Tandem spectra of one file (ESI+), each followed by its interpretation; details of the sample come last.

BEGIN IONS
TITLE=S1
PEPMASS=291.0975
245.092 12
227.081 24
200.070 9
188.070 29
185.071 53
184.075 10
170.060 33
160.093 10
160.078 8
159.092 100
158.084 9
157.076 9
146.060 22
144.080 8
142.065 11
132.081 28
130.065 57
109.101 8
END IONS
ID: [M+H]+ of C14H14N2O5; best candidate, uncertain: Malonyltryptophan, O=C(O)CC(=O)NC(Cc1c[nH]c2ccccc12)C(=O)O. RT 186 s.
Candidates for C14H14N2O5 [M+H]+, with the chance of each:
Malonyltryptophan, O=C(O)CC(=O)NC(Cc1c[nH]c2ccccc12)C(=O)O: 0.67
not listed: 0.33

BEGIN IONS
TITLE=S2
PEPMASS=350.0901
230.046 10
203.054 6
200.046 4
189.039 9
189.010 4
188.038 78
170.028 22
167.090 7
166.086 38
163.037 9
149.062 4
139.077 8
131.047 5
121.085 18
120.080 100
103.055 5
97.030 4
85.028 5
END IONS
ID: Ion C13H20NO8S+, likely [M+H]+ of C13H19NO8S; structure open. A better scan would help confirm this. RT 30 s.

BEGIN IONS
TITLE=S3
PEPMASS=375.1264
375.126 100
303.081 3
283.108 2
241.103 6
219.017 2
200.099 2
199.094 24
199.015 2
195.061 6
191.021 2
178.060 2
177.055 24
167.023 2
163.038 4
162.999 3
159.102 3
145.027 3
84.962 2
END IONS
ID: Ion C14H24NaO10+, likely [M+Na]+ of C14H24O10; structure open. RT 154 s.

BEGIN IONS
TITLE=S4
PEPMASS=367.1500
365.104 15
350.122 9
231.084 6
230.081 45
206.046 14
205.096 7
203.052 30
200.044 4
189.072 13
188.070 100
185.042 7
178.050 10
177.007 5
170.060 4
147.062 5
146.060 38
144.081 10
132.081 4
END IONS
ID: [M+H]+ of C17H22N2O7; a weak lead is 1-beta-D-Glucopyranosyl-L-tryptophan, NC(Cc1cn(C2OC(CO)C(O)C(O)C2O)c2ccccc12)C(=O)O or something close to it. RT 33 s.
Candidates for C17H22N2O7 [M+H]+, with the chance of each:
Tryptophan 2-C-mannoside, NC(Cc1c(C2OC(CO)C(O)C(O)C2O)[nH]c2ccccc12)C(=O)O: 0.29
1-beta-D-Glucopyranosyl-L-tryptophan, NC(Cc1cn(C2OC(CO)C(O)C(O)C2O)c2ccccc12)C(=O)O: 0.09
NC(Cc1c[nH]c2ccccc12)C(=O)OC1C(O)OC(CO)C(O)C1O: 0.04
not listed: 0.58

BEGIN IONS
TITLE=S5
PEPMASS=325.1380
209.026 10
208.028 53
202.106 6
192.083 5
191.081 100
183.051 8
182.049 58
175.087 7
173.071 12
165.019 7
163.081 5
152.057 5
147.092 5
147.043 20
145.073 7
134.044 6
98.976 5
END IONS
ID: [M+H]+ of C15H20N2O6; best candidate, uncertain: Quinoxalinedione + 2Methyl +, Cc1cc2[nH]c(=O)c(=O)n(CC(O)C(O)C(O)CO)c2cc1C. RT 165 s.
Candidates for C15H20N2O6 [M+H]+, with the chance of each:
Quinoxalinedione + 2Methyl +, Cc1cc2[nH]c(=O)c(=O)n(CC(O)C(O)C(O)CO)c2cc1C: 0.65
not listed: 0.35

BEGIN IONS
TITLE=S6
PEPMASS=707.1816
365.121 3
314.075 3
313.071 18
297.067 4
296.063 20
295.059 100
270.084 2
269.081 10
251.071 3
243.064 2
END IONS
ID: [M+H]+ of C32H34O18; best candidate, uncertain: O=C(OC1CC(O)(C(=O)O)CC(O)C1O)C1=Cc2cc(O)c(O)cc2C(c2ccc(O)c(O)c2)C1C(=O)OC1CC(O)(C(=O)O)CC(O)C1O. RT 100 s.
Candidates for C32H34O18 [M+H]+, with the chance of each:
O=C(OC1CC(O)(C(=O)O)CC(O)C1O)C1=Cc2cc(O)c(O)cc2C(c2ccc(O)c(O)c2)C1C(=O)OC1CC(O)(C(=O)O)CC(O)C1O: 0.51
O=C(C=Cc1cc(O)c2c(c1)C(c1ccc(O)c(O)c1)C(C(=O)OC1CC(O)(C(=O)O)CC(O)C1O)O2)OC1CC(O)(C(=O)O)CC(O)C1O: 0.04
O=C(C=Cc1ccc(O)c2c1C(C(=O)OC1CC(O)(C(=O)O)CC(O)C1O)C(c1ccc(O)c(O)c1)O2)OC1CC(O)(C(=O)O)CC(O)C1O: 0.04
O=C(C=Cc1cc(O)c2c(c1)C(C(=O)OC1CC(O)(C(=O)O)CC(O)C1O)C(c1ccc(O)c(O)c1)O2)OC1CC(O)(C(=O)O)CC(O)C1O: 0.03
not listed: 0.38

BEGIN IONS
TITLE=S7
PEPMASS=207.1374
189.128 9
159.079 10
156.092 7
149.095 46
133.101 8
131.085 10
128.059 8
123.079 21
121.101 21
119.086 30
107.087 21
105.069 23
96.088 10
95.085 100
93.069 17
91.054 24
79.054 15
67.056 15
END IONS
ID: Ion C13H19O2+, likely [M+H]+ of C13H18O2; structure open. RT 171 s.
Candidates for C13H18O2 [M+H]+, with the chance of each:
4-Oxo-b-ionone, CC(=O)C=CC1=C(C)C(=O)CCC1(C)C: 0.06
3,5,5-trimethyl-4-[(E)-3-oxobut-1-enyl]cyclohex-3-en-1-one, CC(=O)C=CC1=C(C)CC(=O)CC1(C)C: 0.04
not listed: 0.90

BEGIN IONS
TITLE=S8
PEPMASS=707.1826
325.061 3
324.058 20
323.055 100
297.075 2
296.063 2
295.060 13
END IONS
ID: Best ion formula, uncertain: C32H35O18+. RT 176 s.

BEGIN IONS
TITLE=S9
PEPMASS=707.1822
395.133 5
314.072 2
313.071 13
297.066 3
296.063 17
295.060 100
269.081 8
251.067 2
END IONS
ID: [M+H]+ of C32H34O18; best candidate, uncertain: O=C(OC1CC(O)(C(=O)O)CC(O)C1O)C1=Cc2cc(O)c(O)cc2C(c2ccc(O)c(O)c2)C1C(=O)OC1CC(O)(C(=O)O)CC(O)C1O. Likely class: Aryltetralin lignans. RT 141 s.
Candidates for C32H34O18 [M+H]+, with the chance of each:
O=C(OC1CC(O)(C(=O)O)CC(O)C1O)C1=Cc2cc(O)c(O)cc2C(c2ccc(O)c(O)c2)C1C(=O)OC1CC(O)(C(=O)O)CC(O)C1O: 0.51
O=C(C=Cc1cc(O)c2c(c1)C(c1ccc(O)c(O)c1)C(C(=O)OC1CC(O)(C(=O)O)CC(O)C1O)O2)OC1CC(O)(C(=O)O)CC(O)C1O: 0.04
O=C(C=Cc1ccc(O)c2c1C(C(=O)OC1CC(O)(C(=O)O)CC(O)C1O)C(c1ccc(O)c(O)c1)O2)OC1CC(O)(C(=O)O)CC(O)C1O: 0.04
O=C(C=Cc1cc(O)c2c(c1)C(C(=O)OC1CC(O)(C(=O)O)CC(O)C1O)C(c1ccc(O)c(O)c1)O2)OC1CC(O)(C(=O)O)CC(O)C1O: 0.03
not listed: 0.38

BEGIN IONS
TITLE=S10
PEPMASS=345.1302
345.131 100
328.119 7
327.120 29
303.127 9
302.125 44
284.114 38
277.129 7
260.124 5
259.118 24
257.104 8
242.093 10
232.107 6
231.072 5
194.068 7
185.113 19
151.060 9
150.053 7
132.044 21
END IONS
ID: Mass differences fit H2O to 327.120, HNCO to 302.125. RT 55 s.

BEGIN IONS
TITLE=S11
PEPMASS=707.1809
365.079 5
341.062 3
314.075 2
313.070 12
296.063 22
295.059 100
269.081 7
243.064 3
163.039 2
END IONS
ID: [M+H]+ of C32H34O18; best candidate, uncertain: O=C(OC1CC(O)(C(=O)O)CC(O)C1O)C1=Cc2cc(O)c(O)cc2C(c2ccc(O)c(O)c2)C1C(=O)OC1CC(O)(C(=O)O)CC(O)C1O. Likely class: Aryltetralin lignans. RT 83 s.
Candidates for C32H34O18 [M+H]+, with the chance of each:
O=C(OC1CC(O)(C(=O)O)CC(O)C1O)C1=Cc2cc(O)c(O)cc2C(c2ccc(O)c(O)c2)C1C(=O)OC1CC(O)(C(=O)O)CC(O)C1O: 0.50
O=C(C=Cc1cc(O)c2c(c1)C(c1ccc(O)c(O)c1)C(C(=O)OC1CC(O)(C(=O)O)CC(O)C1O)O2)OC1CC(O)(C(=O)O)CC(O)C1O: 0.04
O=C(C=Cc1ccc(O)c2c1C(C(=O)OC1CC(O)(C(=O)O)CC(O)C1O)C(c1ccc(O)c(O)c1)O2)OC1CC(O)(C(=O)O)CC(O)C1O: 0.04
O=C(C=Cc1cc(O)c2c(c1)C(C(=O)OC1CC(O)(C(=O)O)CC(O)C1O)C(c1ccc(O)c(O)c1)O2)OC1CC(O)(C(=O)O)CC(O)C1O: 0.03
not listed: 0.39

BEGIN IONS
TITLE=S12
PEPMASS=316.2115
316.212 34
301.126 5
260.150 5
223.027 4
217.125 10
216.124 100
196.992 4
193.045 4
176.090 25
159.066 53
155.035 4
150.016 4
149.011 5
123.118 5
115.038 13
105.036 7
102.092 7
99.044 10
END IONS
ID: [M+H]+ of C16H29NO5; a weak lead is COC(=O)CCC(=O)OCCN1C(C)(C)CC(O)CC1(C)C or something close to it. A better scan would help confirm this. RT 89 s.
Candidates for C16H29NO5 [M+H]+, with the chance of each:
COC(=O)CCC(=O)OCCN1C(C)(C)CC(O)CC1(C)C: 0.32
C=C(CC(=O)OC)OOCCN1C(C)(C)CC(O)CC1(C)C: 0.14
not listed: 0.54

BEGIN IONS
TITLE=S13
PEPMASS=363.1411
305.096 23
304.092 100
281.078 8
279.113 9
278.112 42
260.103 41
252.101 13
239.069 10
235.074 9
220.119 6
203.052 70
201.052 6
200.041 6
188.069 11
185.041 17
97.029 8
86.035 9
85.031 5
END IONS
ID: Small ions: 97.029 C5H5O2+. RT 36 s.

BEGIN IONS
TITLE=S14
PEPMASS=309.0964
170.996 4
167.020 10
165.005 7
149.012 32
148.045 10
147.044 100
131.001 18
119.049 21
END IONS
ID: Best ion formula, uncertain: C15H17O7+. Likely class: Cinnamic acids and derivatives. RT 107 s.

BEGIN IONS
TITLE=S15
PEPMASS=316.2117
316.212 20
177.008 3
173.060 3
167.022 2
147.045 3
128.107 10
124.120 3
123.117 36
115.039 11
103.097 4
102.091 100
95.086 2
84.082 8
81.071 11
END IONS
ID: Ion C16H30NO5+, likely [M+H]+ of C16H29NO5; structure open. Likely class: Fatty Acyls. RT 139 s.
Candidates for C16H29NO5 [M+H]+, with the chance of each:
COC(=O)CCC(=O)OCCN1C(C)(C)CC(O)CC1(C)C: 0.11
CC1(C)CC(OC(=O)CCCC(=O)O)CC(C)(C)N1CCO (in silico): 0.03
COC(=O)CCC(=O)OC1CC(C)(C)N(CCO)C(C)(C)C1 (in silico): 0.03
not listed: 0.83

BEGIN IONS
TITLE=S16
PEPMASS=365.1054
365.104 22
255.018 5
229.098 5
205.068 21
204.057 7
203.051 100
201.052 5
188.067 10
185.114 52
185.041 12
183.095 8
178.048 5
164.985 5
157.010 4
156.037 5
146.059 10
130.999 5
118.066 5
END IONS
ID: Ion C12H22NaO11+, likely [M+Na]+ of C12H22O11; structure open. RT 50 s.

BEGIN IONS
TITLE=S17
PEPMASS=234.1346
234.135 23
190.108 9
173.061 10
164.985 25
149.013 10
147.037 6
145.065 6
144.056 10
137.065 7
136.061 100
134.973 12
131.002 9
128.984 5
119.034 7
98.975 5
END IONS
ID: Not annotated. RT 92 s.

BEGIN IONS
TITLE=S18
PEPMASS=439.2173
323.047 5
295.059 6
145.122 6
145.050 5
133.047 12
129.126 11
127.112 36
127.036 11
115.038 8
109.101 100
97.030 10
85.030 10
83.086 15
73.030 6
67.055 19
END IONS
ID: Small ions: 145.122 C8H17O2+, 127.112 C8H15O+, 115.038 C5H7O3+, 109.101 C8H13+. RT 175 s.

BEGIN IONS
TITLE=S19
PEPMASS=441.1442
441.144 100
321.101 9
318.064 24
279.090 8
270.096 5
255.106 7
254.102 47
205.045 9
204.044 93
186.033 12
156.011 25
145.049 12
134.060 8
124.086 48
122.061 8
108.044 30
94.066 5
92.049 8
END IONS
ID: Likely Cc1cc(C)nc(NS(=O)(=O)c2ccc(NC3OC(CO)C(O)C(O)C3O)cc2)n1 (C18H24N4O7S, [M+H]+). RT 63 s.
Candidates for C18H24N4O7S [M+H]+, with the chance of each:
Cc1cc(C)nc(NS(=O)(=O)c2ccc(NC3OC(CO)C(O)C(O)C3O)cc2)n1: 0.76
not listed: 0.24

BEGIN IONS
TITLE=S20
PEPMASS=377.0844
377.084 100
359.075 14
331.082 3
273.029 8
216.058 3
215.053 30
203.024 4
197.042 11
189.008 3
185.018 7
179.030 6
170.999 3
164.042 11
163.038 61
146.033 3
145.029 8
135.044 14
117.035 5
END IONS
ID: [M+Na]+ of C16H18O9; best candidate, uncertain: Chlorogenic Acid, O=C(C=Cc1ccc(O)c(O)c1)OC1CC(O)(C(=O)O)CC(O)C1O. RT 122 s.
Candidates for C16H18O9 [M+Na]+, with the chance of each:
Chlorogenic Acid, O=C(C=Cc1ccc(O)c(O)c1)OC1CC(O)(C(=O)O)CC(O)C1O: 0.55
Cryptochlorogenic acid, O=C(C=Cc1ccc(O)c(O)c1)OC1C(O)CC(O)(C(=O)O)CC1O: 0.13
1-Caffeoylquinic acid, O=C(C=Cc1ccc(O)c(O)c1)OC1(C(=O)O)CC(O)C(O)C(O)C1: 0.05
not listed: 0.27

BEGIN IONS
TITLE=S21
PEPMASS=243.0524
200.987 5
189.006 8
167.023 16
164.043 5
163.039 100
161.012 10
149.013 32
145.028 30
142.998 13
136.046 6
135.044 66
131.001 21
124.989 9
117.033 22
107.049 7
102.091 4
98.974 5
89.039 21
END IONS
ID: Reads as calcium adduct ion (CaC7H13N3O4+). RT 126 s.

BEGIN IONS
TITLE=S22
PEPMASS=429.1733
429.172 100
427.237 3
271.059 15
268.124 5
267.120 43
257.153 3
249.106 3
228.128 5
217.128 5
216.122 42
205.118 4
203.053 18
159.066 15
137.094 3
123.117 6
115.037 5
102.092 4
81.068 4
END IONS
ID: Ion C18H30NaO10+, likely [M+Na]+ of C18H30O10; structure open. RT 202 s.

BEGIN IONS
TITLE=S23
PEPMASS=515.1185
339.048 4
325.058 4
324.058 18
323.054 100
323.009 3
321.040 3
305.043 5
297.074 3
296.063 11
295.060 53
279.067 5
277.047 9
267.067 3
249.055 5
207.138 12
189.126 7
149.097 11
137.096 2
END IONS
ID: Ion C25H23O12+, likely [M+H]+ of C25H22O12; structure open. RT 178 s.

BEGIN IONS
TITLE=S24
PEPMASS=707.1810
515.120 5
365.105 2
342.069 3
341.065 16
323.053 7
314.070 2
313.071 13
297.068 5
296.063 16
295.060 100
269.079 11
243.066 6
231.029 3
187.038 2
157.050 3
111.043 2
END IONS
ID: Ion C32H35O18+, likely [M+H]+ of C32H34O18; structure open. RT 50 s.
Candidates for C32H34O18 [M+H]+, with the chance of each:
O=C(OC1CC(O)(C(=O)O)CC(O)C1O)C1=Cc2cc(O)c(O)cc2C(c2ccc(O)c(O)c2)C1C(=O)OC1CC(O)(C(=O)O)CC(O)C1O: 0.50
O=C(C=Cc1cc(O)c2c(c1)C(c1ccc(O)c(O)c1)C(C(=O)OC1CC(O)(C(=O)O)CC(O)C1O)O2)OC1CC(O)(C(=O)O)CC(O)C1O: 0.04
O=C(C=Cc1ccc(O)c2c1C(C(=O)OC1CC(O)(C(=O)O)CC(O)C1O)C(c1ccc(O)c(O)c1)O2)OC1CC(O)(C(=O)O)CC(O)C1O: 0.04
O=C(C=Cc1cc(O)c2c(c1)C(C(=O)OC1CC(O)(C(=O)O)CC(O)C1O)C(c1ccc(O)c(O)c1)O2)OC1CC(O)(C(=O)O)CC(O)C1O: 0.03
not listed: 0.39

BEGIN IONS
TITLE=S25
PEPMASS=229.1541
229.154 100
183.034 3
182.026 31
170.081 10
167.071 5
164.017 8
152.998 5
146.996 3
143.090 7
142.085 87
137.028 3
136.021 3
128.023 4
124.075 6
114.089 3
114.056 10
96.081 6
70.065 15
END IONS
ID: [M]+ of C11H21N2O3; best candidate, uncertain: Tmap, CC(C(=O)N1CCCC1C(=O)[O-])[N+](C)(C)C. RT 26 s.
Candidates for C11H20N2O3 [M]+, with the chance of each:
Tmap, CC(C(=O)N1CCCC1C(=O)[O-])[N+](C)(C)C: 0.64
not listed: 0.36

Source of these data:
Species: Malus domestica
MS platform: maXis
Material: apple cider
Strain: Fuji
Extract: ethanol-water (9:1)
Method: maXis Impact HD, C18, positive
Accession: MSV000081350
